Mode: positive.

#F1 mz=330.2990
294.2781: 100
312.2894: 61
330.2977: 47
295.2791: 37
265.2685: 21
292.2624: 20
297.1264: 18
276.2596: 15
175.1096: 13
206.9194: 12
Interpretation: Composition C19H40NO3+; not identified further. A better scan would help confirm this. (p = 0.94). Retention time: 309 s.
Peak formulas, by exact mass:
- 330.2977 precursor
- 312.2894 C19H38NO2+
- 294.2781 C19H36NO+

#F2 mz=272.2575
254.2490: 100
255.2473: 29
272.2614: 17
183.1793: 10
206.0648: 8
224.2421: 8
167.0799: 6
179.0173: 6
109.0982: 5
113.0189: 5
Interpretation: C16H34NO2+; most likely C16H33NO2 as [M+H]+. No structure assigned. A better scan would help confirm this. (p = 0.92). Retention time: 298 s.
Peak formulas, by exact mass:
- 254.2490 C16H32NO+

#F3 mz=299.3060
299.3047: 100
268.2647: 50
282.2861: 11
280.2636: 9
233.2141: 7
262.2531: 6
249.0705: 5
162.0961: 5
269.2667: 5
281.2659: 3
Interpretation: Best ion formula, uncertain: C18H39N2O+. (p = 0.74). Retention time: 315 s.
Chance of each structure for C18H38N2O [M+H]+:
- N-[3-(methylamino)propyl]tetradecanamide, CCCCCCCCCCCCCC(=O)NCCCNC 13%
- other 87%
Peak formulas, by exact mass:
- 299.3047 precursor
- 268.2647 C17H34NO+

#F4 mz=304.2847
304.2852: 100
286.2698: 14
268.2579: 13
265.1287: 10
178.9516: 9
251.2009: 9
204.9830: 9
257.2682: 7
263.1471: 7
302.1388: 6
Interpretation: Best ion formula, uncertain: C17H38NO3+. A better scan would help confirm this. Retention time: 303 s.

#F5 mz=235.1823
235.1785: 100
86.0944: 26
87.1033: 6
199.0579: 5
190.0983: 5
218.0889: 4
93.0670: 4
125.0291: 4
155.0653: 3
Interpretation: Composition C14H23N2O+; not identified further. A better scan would help confirm this. Retention time: 300 s.

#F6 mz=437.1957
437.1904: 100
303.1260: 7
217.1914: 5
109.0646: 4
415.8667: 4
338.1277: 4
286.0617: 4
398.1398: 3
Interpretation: Best ion formula, uncertain: C24H30NaO6+. Another ion of the same compound would help confirm this. Retention time: 316 s.

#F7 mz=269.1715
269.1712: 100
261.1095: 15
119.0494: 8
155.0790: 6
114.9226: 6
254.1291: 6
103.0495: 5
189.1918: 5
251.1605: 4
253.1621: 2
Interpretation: Composition C13H26NaO4+; not identified further. Another ion of the same compound would help confirm this. Retention time: 306 s.

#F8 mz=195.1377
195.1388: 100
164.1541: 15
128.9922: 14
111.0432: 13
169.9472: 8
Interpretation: C12H19O2+; most likely C12H18O2 as [M+H]+. No structure assigned. Retention time: 308 s.

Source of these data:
Organism or sample type: Homo sapiens
Acquired on: maXis
Preparation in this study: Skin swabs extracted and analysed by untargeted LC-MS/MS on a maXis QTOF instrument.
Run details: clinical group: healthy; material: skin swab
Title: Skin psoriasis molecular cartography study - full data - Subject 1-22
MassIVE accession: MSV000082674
